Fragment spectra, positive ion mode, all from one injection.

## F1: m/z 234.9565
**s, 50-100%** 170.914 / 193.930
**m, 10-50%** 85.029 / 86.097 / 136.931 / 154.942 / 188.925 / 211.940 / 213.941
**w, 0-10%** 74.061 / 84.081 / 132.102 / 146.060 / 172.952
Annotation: Reads as inorganic or metal-containing ion. Confidence 0.80. RT 0.5 min.

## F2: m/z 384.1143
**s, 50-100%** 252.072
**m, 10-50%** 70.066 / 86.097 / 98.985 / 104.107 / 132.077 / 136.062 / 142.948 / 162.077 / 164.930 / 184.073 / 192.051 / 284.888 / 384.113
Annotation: [M+H]+ of C14H17N5O8; best candidate, uncertain: S-N6-succinyladenosine, O=C(O)CC(Nc1ncnc2c1ncn2C1OC(CO)C(O)C1O)C(=O)O. Class: Purine nucleosides. Confidence 0.53. RT 0.5 min.
Annotated peaks: 384.113 C14H18N5O8+ (precursor); 184.073 C9H12O4+•; 132.077 C4H10N3O2+; 86.097 C5H12N+; 70.066 C4H8N+
Chance of each structure for C14H17N5O8 [M+H]+: S-N6-succinyladenosine, O=C(O)CC(Nc1ncnc2c1ncn2C1OC(CO)C(O)C1O)C(=O)O 53%; O=C(O)CN(CC(=O)O)c1ncnc2c1ncn2C1OC(CO)C(O)C1O 3%; none of these 44%

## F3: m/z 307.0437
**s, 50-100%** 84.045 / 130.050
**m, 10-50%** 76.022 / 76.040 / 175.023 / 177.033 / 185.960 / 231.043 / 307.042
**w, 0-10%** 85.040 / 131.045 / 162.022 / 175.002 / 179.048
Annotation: Fragments with one fitting formula: 130.050 C5H8NO3+, 85.040 C3H5N2O+, 84.045 C4H6NO+, 76.040 C2H6NO2+. Formula candidates: C8H12N4O7P+, score 0.17. RT 0.5 min.

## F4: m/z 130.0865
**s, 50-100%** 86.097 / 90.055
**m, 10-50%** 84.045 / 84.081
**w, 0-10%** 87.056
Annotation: C6H12NO2+; most likely C6H11NO2 as [M+H]+. No structure assigned. Class: Carboxylic acids and derivatives. Confidence 0.86. RT 0.5 min.
Annotated peaks: 90.055 C3H8NO2+ loss of C3H4; 86.097 C5H12N+ loss of CO2; 84.081 C5H10N+ loss of CH2O2; 84.045 C4H6NO+ loss of C2H6O
Chance of each structure for C6H11NO2 [M+H]+: 2-(prop-1-en-2-ylamino)propanoic acid, C=C(C)NC(C)C(=O)O 17%; none of these 83%

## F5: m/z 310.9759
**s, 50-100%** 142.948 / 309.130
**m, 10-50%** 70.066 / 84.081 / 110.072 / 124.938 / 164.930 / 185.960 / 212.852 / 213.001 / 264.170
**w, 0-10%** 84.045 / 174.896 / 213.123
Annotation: Neutral losses: H3PO4 to 213.001. Fragments with one fitting formula: 110.072 C5H8N3+, 84.081 C5H10N+, 84.045 C4H6NO+, 70.066 C4H8N+. RT 0.5 min.

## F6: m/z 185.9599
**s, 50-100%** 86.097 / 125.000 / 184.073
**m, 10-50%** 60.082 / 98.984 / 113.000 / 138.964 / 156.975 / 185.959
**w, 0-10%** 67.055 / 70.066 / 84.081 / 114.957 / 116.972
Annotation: Reads as inorganic or metal-containing ion. This scan alone may not settle the call. Confidence 0.78. RT 0.5 min.

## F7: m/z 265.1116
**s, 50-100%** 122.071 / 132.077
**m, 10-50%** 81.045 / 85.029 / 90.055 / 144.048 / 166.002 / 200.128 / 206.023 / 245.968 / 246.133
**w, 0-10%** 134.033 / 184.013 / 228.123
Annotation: Composition C12H17N4OS+; not identified further. RT 0.5 min.

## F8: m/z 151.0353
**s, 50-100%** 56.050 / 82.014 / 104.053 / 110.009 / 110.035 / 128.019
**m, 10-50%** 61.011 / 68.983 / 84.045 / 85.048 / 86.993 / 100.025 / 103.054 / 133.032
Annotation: Fragments with one fitting formula: 84.045 C4H6NO+. RT 0.5 min.

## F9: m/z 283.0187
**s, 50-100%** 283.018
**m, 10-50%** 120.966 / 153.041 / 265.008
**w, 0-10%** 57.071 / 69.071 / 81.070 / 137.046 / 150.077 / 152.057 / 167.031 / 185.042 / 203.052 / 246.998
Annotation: C6H13NaO9P+; most likely C6H13O9P as [M+Na]+. No structure assigned. Confidence 0.71. RT 0.5 min.
Annotated peaks: 283.018 C6H13NaO9P+ (precursor); 265.008 C6H11NaO8P+ loss of H2O; 185.042 C6H10NaO5+ loss of H3PO4; 153.041 C4H9O6+; 137.046 C4H9O5+; 69.071 C5H9+; 57.071 C4H9+

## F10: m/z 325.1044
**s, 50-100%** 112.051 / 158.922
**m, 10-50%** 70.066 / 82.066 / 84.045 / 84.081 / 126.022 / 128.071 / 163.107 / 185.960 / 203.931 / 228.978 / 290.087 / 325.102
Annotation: Fragments with one fitting formula: 163.107 C6H15N2O3+, 112.051 C4H6N3O+, 84.081 C5H10N+, 84.045 C4H6NO+, 82.066 C5H8N+, 70.066 C4H8N+. RT 0.5 min.

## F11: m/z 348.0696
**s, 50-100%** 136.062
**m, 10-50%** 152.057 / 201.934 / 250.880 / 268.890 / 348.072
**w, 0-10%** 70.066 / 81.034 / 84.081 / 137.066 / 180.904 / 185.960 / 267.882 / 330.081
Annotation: Likely 3'-AMP, Nc1ncnc2c1ncn2C1OC(CO)C(OP(=O)(O)O)C1O or a close isomer (C10H14N5O7P, [M+H]+). Class: Purine nucleotides. Confidence 0.86. RT 0.5 min.
Annotated peaks: 348.072 C10H15N5O7P+ (precursor); 84.081 C5H10N+; 81.034 C5H5O+; 70.066 C4H8N+
Chance of each structure for C10H14N5O7P [M+H]+: 2'-Adenylic acid, Nc1ncnc2c1ncn2C1OC(CO)C(O)C1OP(=O)(O)O 30%; 3'-AMP, Nc1ncnc2c1ncn2C1OC(CO)C(OP(=O)(O)O)C1O 20%; adenosine 5'-monophosphate, Nc1ncnc2c1ncn2C1OC(COP(=O)(O)O)C(O)C1O 15%; Nc1ncnc2c1ncn2C1OC(CO)C2OP(O)(O)(O)OC21 3%; Nc1ncnc2c1ncn2C1OC(CO)C(O)(P(=O)(O)O)C1O 3%; none of these 29%

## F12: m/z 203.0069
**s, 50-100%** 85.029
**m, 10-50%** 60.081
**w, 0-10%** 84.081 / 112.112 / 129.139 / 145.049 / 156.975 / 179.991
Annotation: Unassigned. RT 0.5 min.

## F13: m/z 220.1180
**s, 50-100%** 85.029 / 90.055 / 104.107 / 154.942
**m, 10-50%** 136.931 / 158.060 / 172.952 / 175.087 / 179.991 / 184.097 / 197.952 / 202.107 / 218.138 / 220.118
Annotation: [M+H]+ of C9H17NO5; best candidate, uncertain: pantothenic acid, CC(C)(CO)C(O)C(=O)NCCC(=O)O. Confidence 0.64. RT 0.5 min.
Annotated peaks: 220.118 C9H18NO5+ (precursor); 202.107 C9H16NO4+ loss of H2O; 184.097 C9H14NO3+ loss of 2 H2O; 104.107 C5H14NO+; 90.055 C3H8NO2+; 85.029 C4H5O2+
Chance of each structure for C9H17NO5 [M+H]+: pantothenic acid, CC(C)(CO)C(O)C(=O)NCCC(=O)O 64%; CC(C)(CO)C(O)C(=O)OCCC(N)=O 8%; 3-[(2,4-dihydroxy-4-methylpentanoyl)amino]propanoic acid, CC(C)(O)CC(O)C(=O)NCCC(=O)O 6%; 3-[(3,5-dihydroxy-3-methylpentanoyl)amino]propanoic acid, CC(O)(CCO)CC(=O)NCCC(=O)O 3%; none of these 19%

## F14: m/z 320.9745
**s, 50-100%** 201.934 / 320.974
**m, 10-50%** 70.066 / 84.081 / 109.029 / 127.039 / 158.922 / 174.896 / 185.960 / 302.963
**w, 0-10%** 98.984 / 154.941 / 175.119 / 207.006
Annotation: Reads as inorganic or metal-containing ion. Confidence 0.80. RT 0.5 min.

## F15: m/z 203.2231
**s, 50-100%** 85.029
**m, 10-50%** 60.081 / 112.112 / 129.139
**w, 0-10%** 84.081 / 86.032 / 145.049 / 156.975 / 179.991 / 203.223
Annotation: Composition C10H27N4+; not identified further. Some main peaks are unassigned, so the spectrum may be mixed. RT 0.5 min.

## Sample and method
Species: Mus musculus
Mass spectrometer: Q Exactive
Run details: material: heart slices; extract: methanol-water (1:1); method: C8 column, positive mode, Q Exactive; latitude and longitude as deposited: 35.19 N, 97.44 W
Study: Carnitine Heart Slices Positive Mode 452019
Tags: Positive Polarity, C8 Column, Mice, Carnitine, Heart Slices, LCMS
